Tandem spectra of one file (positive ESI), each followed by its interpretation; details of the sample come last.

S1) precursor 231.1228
vs, > 50 %: m/z 155.070 [C8H11O3+]
s, 20–50 %: m/z 97.065 [C6H9O+] / 115.075 [C6H11O2+]
m, 5–20 %: m/z 95.049 [C6H7O+] / 113.096 [C7H13O+] / 121.065 [C8H9O+] / 127.075 [C7H11O2+] / 139.075 [C8H11O2+] / 149.060 [C9H9O2+] / 199.096 [C10H15O4+]
Call: Tentative composition C11H19O5+. Estimated probability 0.87. Retention 6.1 min.

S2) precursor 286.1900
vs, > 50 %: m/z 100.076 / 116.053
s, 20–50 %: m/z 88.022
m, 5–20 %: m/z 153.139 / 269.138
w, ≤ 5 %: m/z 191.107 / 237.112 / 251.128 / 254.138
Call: By mass alone: 153.139 C9H17N2+, 100.076 C5H10NO+. Formula: undetermined. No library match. Retention 6.2 min.

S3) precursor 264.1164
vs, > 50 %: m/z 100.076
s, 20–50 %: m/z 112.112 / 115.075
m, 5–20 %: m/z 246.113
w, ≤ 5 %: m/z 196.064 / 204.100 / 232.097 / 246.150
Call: By mass alone: 112.112 C7H14N+, 100.076 C5H10NO+. Formula: undetermined. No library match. Retention 6.4 min.

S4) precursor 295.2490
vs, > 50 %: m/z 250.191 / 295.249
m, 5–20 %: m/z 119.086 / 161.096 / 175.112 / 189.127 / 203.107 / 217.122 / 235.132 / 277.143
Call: Mass differences fit C2H7N to 250.191. Formula: undetermined. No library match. Retention 7.0 min.

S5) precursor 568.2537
vs, > 50 %: m/z 137.060 [C8H9O2+] / 291.195 [C18H27O3+] / 309.204 / 365.232 [C21H33O5+]
s, 20–50 %: m/z 89.060 [C4H9O2+] / 95.049 [C6H7O+] / 99.044 [C5H7O2+] / 111.044 [C6H7O2+] / 445.199 [C21H34O8P+] / 515.222
Call: Likely formula C24H42NO12P ([M+H]+, ion C24H43NO12P+). This scan alone may not settle the call. Estimated probability 0.86. Retention 7.1 min.

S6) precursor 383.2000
vs, > 50 %: m/z 88.022 [C3H6NS+] / 383.200 [C19H31N2O4S+ (precursor)]
s, 20–50 %: m/z 171.095 [C8H15N2S+] / 264.172 [C16H24O3+•]
m, 5–20 %: m/z 129.048 [C5H9N2S+] / 167.089 [C10H15S+] / 177.127 [C12H17O+] / 187.090 [C8H15N2OS+] / 235.133 [C14H19O3+] / 263.164 [C16H23O3+]
Call: Tentative composition C19H31N2O4S+. Estimated probability 0.57. Retention 7.3 min.

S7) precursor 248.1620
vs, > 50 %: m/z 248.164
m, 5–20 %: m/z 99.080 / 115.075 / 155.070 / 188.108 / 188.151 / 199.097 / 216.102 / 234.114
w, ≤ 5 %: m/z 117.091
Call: By mass alone: 117.091 C6H13O2+, 115.075 C6H11O2+, 99.080 C6H11O+. Formula: undetermined. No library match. Retention 7.5 min.

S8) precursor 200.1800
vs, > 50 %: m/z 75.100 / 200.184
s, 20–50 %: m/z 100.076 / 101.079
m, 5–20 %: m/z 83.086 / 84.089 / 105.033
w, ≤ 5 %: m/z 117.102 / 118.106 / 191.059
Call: Formula: undetermined. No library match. Retention 7.5 min.

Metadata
Source given for the study: environmental samples
Mass spectrometer: Q Exactive
Setting: coral reef, Moorea
Material: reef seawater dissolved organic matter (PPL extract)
Extract: solid-phase extraction (PPL)
Study: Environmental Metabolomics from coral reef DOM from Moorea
